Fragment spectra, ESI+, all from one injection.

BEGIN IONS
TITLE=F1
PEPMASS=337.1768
85.0288 11 C4H5O2+
94.0650 5 C6H8N+
130.0654 25 C9H8N+
144.1042 8
148.0762 100 C9H10NO+
149.0793 10
176.0707 36 C10H10NO2+
194.0813 4 C10H12NO3+
278.1029 4 C14H16NO5+ (loss of C3H9N)
337.1762 16 C17H25N2O5+ precursor
END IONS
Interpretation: Ion formula probably C17H25N2O5+. tR 177 s.
Ranked candidates for C17H24N2O5 [M+H]+: C[N+](C)(C)CC(CC(=O)[O-])OC(=O)CCC(=O)Nc1ccccc1 (in silico) (0.14) | something else (0.86)

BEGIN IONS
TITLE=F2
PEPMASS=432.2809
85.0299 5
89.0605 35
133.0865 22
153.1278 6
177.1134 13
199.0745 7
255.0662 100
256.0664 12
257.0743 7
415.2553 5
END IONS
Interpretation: Ion formula C18H42NO10+; adduct and structure open. Much of the strong signal is not assigned to this ion. tR 180 s.

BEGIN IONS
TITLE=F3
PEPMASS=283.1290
84.0447 11 C4H6NO+
109.0654 100 C7H9O+
117.0573 23 C8H7N+•
130.0503 30 C5H8NO3+
137.0598 13 C8H9O2+
143.0723 15
154.0874 14 C8H12NO2+
158.0840 10 C10H10N2+•
223.9710 30
225.9690 25
END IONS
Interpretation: C13H19N2O5+; most likely C13H18N2O5 as [M+H]+. No structure assigned. A better scan would help confirm this. tR 180 s.

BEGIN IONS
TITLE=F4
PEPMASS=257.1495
83.0858 10 C6H11+
84.0446 51 C4H6NO+
93.0571 22 C6H7N+•
111.0807 13 C7H11O+
120.0682 38 C7H8N2+•
125.0473 57 C6H7NO2+•
130.0503 100 C5H8NO3+
147.0766 13 C5H11N2O3+
166.0737 14 C8H10N2O2+•
211.1226 25
END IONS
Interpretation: Ion formula probably C12H21N2O4+. tR 182 s.
Ranked candidates for C12H20N2O4 [M+H]+: 5-amino-2-(hept-2-enoylamino)-5-oxopentanoic acid, CCCCC=CC(=O)NC(CCC(N)=O)C(=O)O (in silico) (0.11) | N(2)-[(2E)-3-methylhex-2-enoyl]-glutamine, CCCC(C)=CC(=O)NC(CCC(N)=O)C(=O)O (0.04) | something else (0.85)

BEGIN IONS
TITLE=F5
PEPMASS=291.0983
130.0654 59 C9H8N+
132.0806 37 C9H10N+
142.0653 19 C10H8N+
146.0607 26 C9H8NO+
159.0925 100 C10H11N2+
160.0954 22
170.0609 43 C11H8NO+
185.0715 39 C11H9N2O+
188.0719 32 C11H10NO2+
227.0840 16
END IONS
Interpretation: [M+H]+ of C14H14N2O5; best candidate, uncertain: Malonyltryptophan, O=C(O)CC(=O)NC(Cc1c[nH]c2ccccc12)C(=O)O. Class: Carboxylic acids and derivatives. tR 189 s.
Ranked candidates for C14H14N2O5 [M+H]+: Malonyltryptophan, O=C(O)CC(=O)NC(Cc1c[nH]c2ccccc12)C(=O)O (0.65) | something else (0.35)

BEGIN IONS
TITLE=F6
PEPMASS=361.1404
199.1246 21
200.0930 23 C9H14NO4+
201.1240 17
213.1031 18 C13H13N2O+
227.1179 23 C14H15N2O+
241.0982 15 C14H13N2O2+
255.1138 51 C15H15N2O2+
273.1234 100 C15H17N2O3+ (loss of C3H4O3)
283.1096 28
301.1205 44
END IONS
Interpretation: C18H21N2O6+; most likely C18H20N2O6 as [M+H]+. No structure assigned. tR 190 s.

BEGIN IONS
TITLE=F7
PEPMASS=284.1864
85.0286 100 C4H5O2+
86.0333 4
95.0864 18 C7H11+
123.0788 5
129.0776 5
144.1025 18 C7H14NO2+
145.1064 3
197.0828 19
225.1109 13
284.1855 11 C15H26NO4+ precursor
END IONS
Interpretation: Ion formula C15H26NO4+; adduct and structure open. A better scan would help confirm this. tR 195 s.

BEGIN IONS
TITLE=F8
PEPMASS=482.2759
201.1645 60 C15H21+
202.1698 18
215.1776 30
253.1970 55
271.2058 73 C19H27O+
288.2337 51 C19H30NO+
306.2436 90 C19H32NO2+
307.1137 33
307.2438 21 C23H31+
482.2755 100 C25H40NO8+ precursor
END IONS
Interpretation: C25H40NO8+; most likely C25H39NO8 as [M+H]+. No structure assigned. Class: Steroids and steroid derivatives. tR 198 s.

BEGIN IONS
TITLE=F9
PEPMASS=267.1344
84.0815 4
117.0701 1
120.0803 1
130.0880 2
134.0967 100 C9H12N+
135.1002 9
161.1079 20 C10H13N2+
162.0922 20 C10H12NO+
163.0948 2
197.1291 6 C10H17N2O2+ (loss of C3H2O2)
END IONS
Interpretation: C13H19N2O4+; most likely C13H18N2O4 as [M+H]+. No structure assigned. Class: Carboxylic acids and derivatives. A better scan would help confirm this. tR 200 s.
Ranked candidates for C13H18N2O4 [M+H]+: CC(=O)NC(CCCCn1cccc1C=O)C(=O)O (in silico) (0.16) | something else (0.84)

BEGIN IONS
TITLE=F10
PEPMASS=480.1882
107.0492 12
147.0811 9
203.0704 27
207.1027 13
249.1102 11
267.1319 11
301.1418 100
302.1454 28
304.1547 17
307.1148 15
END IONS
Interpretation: Precursor loses C6H8O6 to 304.1547. Low-mass fragments fit 107.0492 C7H7O+. tR 205 s.

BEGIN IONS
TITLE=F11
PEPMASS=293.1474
121.0646 5 C8H9O+
133.0653 9 C9H9O+
151.0484 36 C5H8N2NaO2+
152.0321 36 C5H7NNaO3+
168.0942 5
169.0573 44
169.1025 5
248.1247 7
276.1230 9
293.1472 100 C13H22N2NaO4+ precursor
END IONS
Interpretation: Ion formula C13H22N2NaO4+; adduct and structure open. tR 212 s.

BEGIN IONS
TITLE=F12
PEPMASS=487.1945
133.0656 4 C9H9O+
137.0602 6 C8H9O2+
163.0011 9 C6H4NaO4+
197.0825 38
199.0224 31 C6H8NaO6+
293.1385 6 C16H21O5+
308.2234 4
311.1619 35 C18H24NaO3+
312.1679 7
487.1944 100 C24H32NaO9+ precursor
END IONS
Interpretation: Ion formula probably C24H32NaO9+. tR 218 s.

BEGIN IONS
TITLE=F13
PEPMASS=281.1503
84.0806 9 C5H10N+
134.0969 100 C9H12N+
148.1125 94 C10H14N+
149.1161 12
166.1240 7 C10H16NO+
175.1229 26 C11H15N2+
176.1078 26 C11H14NO+
197.1286 18 C10H17N2O2+ (loss of C4H4O2)
211.1441 23 C11H19N2O2+ (loss of C3H2O2)
253.1534 6
END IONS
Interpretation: C14H21N2O4+; most likely C14H20N2O4 as [M+H]+. No structure assigned. tR 219 s.
Ranked candidates for C14H20N2O4 [M+H]+: CC(=O)NC(CCCCn1c(C)ccc1C=O)C(=O)O (in silico) (0.17) | something else (0.83)

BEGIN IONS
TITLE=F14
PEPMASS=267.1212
91.0534 6
98.9855 6
123.0828 6
133.0625 6 C7H10NaO+
144.9924 10
149.1097 7
151.0750 100 C9H11O2+
152.0799 8
170.0635 22
175.0773 8
END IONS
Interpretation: C12H20NaO5+; most likely C12H20O5 as [M+Na]+. No structure assigned. Another ion of the same compound would help confirm this. tR 224 s.

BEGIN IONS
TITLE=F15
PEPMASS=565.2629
163.0016 5
199.0253 5
217.0313 4
359.1671 5
387.2161 9 C21H32NaO5+
389.2311 100 C21H34NaO5+
390.2326 20
391.2366 5
431.2352 4
565.2659 23
END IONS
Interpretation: Ion formula probably C27H42NaO11+. A better scan would help confirm this. tR 229 s.
Ranked candidates for C27H42O11 [M+Na]+: Cortolone-3-glucuronide, CC12CC(OC3OC(C(=O)O)C(O)C(O)C3O)CCC1CCC1C2C(=O)CC2(C)C1CCC2(O)C(O)CO (0.29) | CC12CCC(O)CC1CCC1C2C(O)CC2(C)C1CCC2(O)C(=O)COC1OC(C(=O)O)C(O)C(O)C1O (0.04) | CC12CCC(OC3OC(C(=O)O)C(O)C(O)C3O)CC1CCC1C2C(O)CC2(C)C1CCC2(O)C(=O)CO (0.03) | something else (0.64)

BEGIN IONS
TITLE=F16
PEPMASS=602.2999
126.0551 29 C6H8NO2+
133.1015 13 C10H13+
138.0553 100 C7H8NO2+
139.0577 8
144.0658 32 C6H10NO3+
168.0662 46 C8H10NO3+
186.0769 44 C8H12NO4+
204.0870 67 C8H14NO5+
205.0902 6
283.2431 15 C21H31+
END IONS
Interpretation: Ion formula probably C29H48NO10S+. tR 230 s.

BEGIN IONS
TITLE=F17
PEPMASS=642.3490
227.1443 18 C16H19O+
317.2256 17
319.2423 26 C24H31+
335.2367 14 C24H31O+
337.2534 56 C24H33O+
412.2864 100 C26H38NO3+
413.2927 32
428.2737 22 C30H36O2+•
430.2940 23
526.3160 40 C31H44NO6+
END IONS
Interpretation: Tentatively CC(CCC(=O)NCC(=O)O)C1CCC2C3C(O)CC4CC(OC5OC(C(=O)O)C(O)C(O)C5O)CCC4(C)C3CC(O)C12C or a related isomer (C32H51NO12, [M+H]+). tR 231 s.
Ranked candidates for C32H51NO12 [M+H]+: CC(CCC(=O)NCC(=O)O)C1CCC2C3C(O)CC4CC(OC5OC(C(=O)O)C(O)C(O)C5O)CCC4(C)C3CC(O)C12C (0.41) | CC(CCC(=O)NCC(=O)O)C1CCC2C3C(O)CC4CC(O)CCC4(C)C3CC(OC3OC(C(=O)O)C(O)C(O)C3O)C12C (in silico) (0.04) | CC(CCC(=O)NCC(=O)O)C1CCC2C3CCC4CC(OC5OC(C(=O)O)C(O)C(O)C5O)CC(O)C4(C)C3CC(O)C12C (0.04) | something else (0.51)

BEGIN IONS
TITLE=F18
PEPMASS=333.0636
67.0566 4
105.0354 4
107.0845 4
109.1014 22 C8H13+
110.1039 7
149.0613 5
177.0544 6 C10H9O3+
240.0084 4 C8H6N3O4S+ (loss of C4H8NNa)
331.2340 4
333.0642 100 C12H14N4NaO4S+ precursor
END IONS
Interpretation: Likely Sulfadimethoxine, COc1cc(NS(=O)(=O)c2ccc(N)cc2)nc(OC)n1 (C12H14N4O4S, [M+Na]+). Class: Benzene and substituted derivatives. Another ion of the same compound would help confirm this. tR 234 s.

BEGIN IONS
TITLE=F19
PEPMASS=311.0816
85.0292 10 C4H5O2+
92.0496 24 C6H6N+ from *c1ccc(N)cc1
108.0452 44 C6H6NO+
154.0612 13 C6H8N3O2+ from *Nc1cc(OC)nc(OC)n1
155.0698 9 C8H11O3+
156.0117 35 C6H6NO2S+ from *S(=O)(=O)c1ccc(N)cc1
156.0774 100 C6H10N3O2+ from *Nc1cc(OC)nc(OC)n1
173.0596 9
245.1047 11 C12H13N4O2+ (loss of H2O2S)
311.0804 14 C12H15N4O4S+ precursor
END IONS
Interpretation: Likely Sulfadimethoxine, COc1cc(NS(=O)(=O)c2ccc(N)cc2)nc(OC)n1 (C12H14N4O4S, [M+H]+). Class: Benzene and substituted derivatives. tR 235 s.
Ranked candidates for C12H14N4O4S [M+H]+: Sulfadimethoxine, COc1cc(NS(=O)(=O)c2ccc(N)cc2)nc(OC)n1 (0.78) | sulphamoprine, COc1cc(OC)nc(NS(=O)(=O)c2ccc(N)cc2)n1 (0.09) | Sulfadoxine, COc1ncnc(NS(=O)(=O)c2ccc(N)cc2)c1OC (0.05) | something else (0.08)

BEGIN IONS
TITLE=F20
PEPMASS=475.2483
85.0292 89 C4H5O2+
122.0268 28 C3H8NO2S+
123.1178 17 C9H15+
144.1028 32 C7H14NO2+
151.1118 30 C10H15O+
164.0384 18 C5H10NO3S+
169.1227 32 C10H17O2+
253.1437 86 C14H21O4+
256.1556 23 C13H22NO4+
475.2480 100 C22H39N2O7S+ precursor
END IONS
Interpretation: C22H39N2O7S+; most likely C22H38N2O7S as [M+H]+. No structure assigned. tR 243 s.
Ranked candidates for C22H38N2O7S [M+H]+: CCCCCC=CC(CC(=O)OC(CC(=O)[O-])C[N+](C)(C)C)SCC(NC(C)=O)C(=O)O (in silico) (0.17) | something else (0.83)

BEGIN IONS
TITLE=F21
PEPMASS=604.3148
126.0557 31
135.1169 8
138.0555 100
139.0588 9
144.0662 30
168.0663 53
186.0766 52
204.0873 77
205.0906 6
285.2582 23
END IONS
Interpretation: Low-mass fragments fit 168.0663 C8H10NO3+, 144.0662 C6H10NO3+, 138.0555 C7H8NO2+, 135.1169 C10H15+, 126.0557 C6H8NO2+. tR 247 s.

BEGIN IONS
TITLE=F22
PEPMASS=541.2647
141.0189 10 C6H5O4+
149.1327 14 C11H17+
269.1902 15 C19H25O+
271.2026 11
299.1996 13
311.2017 27 C21H27O2+
329.2118 99 C21H29O3+
330.2166 17
347.2226 100 C21H31O4+
348.2257 24
END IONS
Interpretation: Tentatively CC12CCC(OC3OC(C(=O)O)C(O)C(O)C3O)CC1CCC1C2C(=O)CC2(C)C1CCC2(O)C(=O)CO or a related isomer (C27H40O11, [M+H]+). Class: Steroids and steroid derivatives. tR 247 s.
Ranked candidates for C27H40O11 [M+H]+: CC12CCC(OC3OC(C(=O)O)C(O)C(O)C3O)CC1CCC1C2C(=O)CC2(C)C1CCC2(O)C(=O)CO (0.33) | CC12CCC(O)CC1CCC1C2C(=O)CC2(C)C1CCC2(O)C(=O)COC1OC(C(=O)O)C(O)C(O)C1O (0.23) | something else (0.44)

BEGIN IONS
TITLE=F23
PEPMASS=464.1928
141.0190 22 C6H5O4+
148.0035 100
165.0915 82 C10H13O2+
203.0706 96 C12H11O3+
203.1063 25 C13H15O2+
271.1707 22 C18H23O2+
288.1612 67 C17H22NO3+
301.1790 26
323.1617 38
448.1779 41
END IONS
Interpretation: Ion formula probably C23H30NO9+. tR 252 s.

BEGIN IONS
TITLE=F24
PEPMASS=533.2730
187.1478 4 C14H19+
199.0210 18 C6H8NaO6+
283.2403 19
355.2229 28
356.2281 14
357.2409 90 C21H34NaO3+
358.2445 23
375.2532 5 C23H35O4+
531.2598 18
533.2726 100 C27H42NaO9+ precursor
END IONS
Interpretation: C27H42NaO9+; most likely C27H42O9 as [M+Na]+. No structure assigned. A better scan would help confirm this. tR 253 s.

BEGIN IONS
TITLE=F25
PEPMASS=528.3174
141.0192 16 C6H5O4+
271.2068 22 C19H27O+
281.2265 56 C21H29+
283.2436 27 C21H31+
299.2380 100 C21H31O+
300.2401 34
317.2485 51 C21H33O2+
333.2435 35 C21H33O3+
350.2333 21 C20H32NO4+
412.2854 26 C26H38NO3+
END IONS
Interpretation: Ion formula probably C27H46NO9+. Class: Steroids and steroid derivatives. tR 253 s.

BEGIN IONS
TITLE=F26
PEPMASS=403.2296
93.0714 7
151.1108 4
163.0762 4
327.1550 3
331.2108 100 C15H32NaO6+ (loss of C3H4O2)
332.2131 22
403.2296 69 C18H36NaO8+ precursor
END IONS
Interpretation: C18H36NaO8+; most likely C18H36O8 as [M+Na]+. No structure assigned. tR 256 s.
Ranked candidates for C18H36O8 [M+Na]+: CC(O)COC(C)COC(C)COC(C)COC(C)COCCC(=O)O (0.30) | CCC(C)COCCOCCOCCOCCOCCOCCC(=O)O (0.12) | CC(O)COC(C)COC(C)COC(C)COC(C)COC(C)C(=O)O (in silico) (0.03) | something else (0.55)

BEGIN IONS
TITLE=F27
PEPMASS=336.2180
85.0292 100 C4H5O2+
91.0551 12 C7H7+
105.0701 10 C8H9+
131.0855 32 C10H11+
133.0664 6
144.1031 12 C7H14NO2+
147.1176 15 C11H15+
175.1124 17 C12H15O+
277.1463 11
336.2167 24 C19H30NO4+ precursor
END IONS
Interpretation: C19H30NO4+; most likely C19H29NO4 as [M+H]+. No structure assigned. Class: Fatty Acyls. tR 257 s.

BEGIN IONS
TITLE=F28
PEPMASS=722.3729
204.0873 1
528.3289 3
529.3357 1
546.3411 100 C29H49NNaO7+
547.3450 33
548.3511 4
564.3514 2
722.3721 24 C35H57NNaO13+ precursor
END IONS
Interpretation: C35H57NNaO13+; most likely C35H57NO13 as [M+Na]+. No structure assigned. Another ion of the same compound would help confirm this. tR 260 s.

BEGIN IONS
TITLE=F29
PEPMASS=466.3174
145.1021 20 C11H13+
161.0952 22
161.1318 20
189.1283 22 C13H17O+
271.2058 100 C19H27O+
272.2120 26
289.2157 79
319.2418 26 C24H31+
337.2549 29
412.2873 29
END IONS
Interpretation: [M+H]+ of C26H43NO6; probably glycocholic acid, CC(CCC(=O)NCC(=O)O)C1CCC2C3C(O)CC4CC(O)CCC4(C)C3CC(O)C12C or a near isomer. Class: Steroids and steroid derivatives. tR 264 s.

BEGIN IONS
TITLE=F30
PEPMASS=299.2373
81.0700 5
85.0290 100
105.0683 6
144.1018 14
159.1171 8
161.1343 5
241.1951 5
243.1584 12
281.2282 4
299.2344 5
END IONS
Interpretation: Ion formula C21H31O+; adduct and structure open. A better scan would help confirm this. Much of the strong signal is not assigned to this ion. tR 264 s.

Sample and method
Source: Homo sapiens
Mass spectrometer: maXis
Treatment: after probiotic supplement
Clinical group: pregnant
Material: urine
Method: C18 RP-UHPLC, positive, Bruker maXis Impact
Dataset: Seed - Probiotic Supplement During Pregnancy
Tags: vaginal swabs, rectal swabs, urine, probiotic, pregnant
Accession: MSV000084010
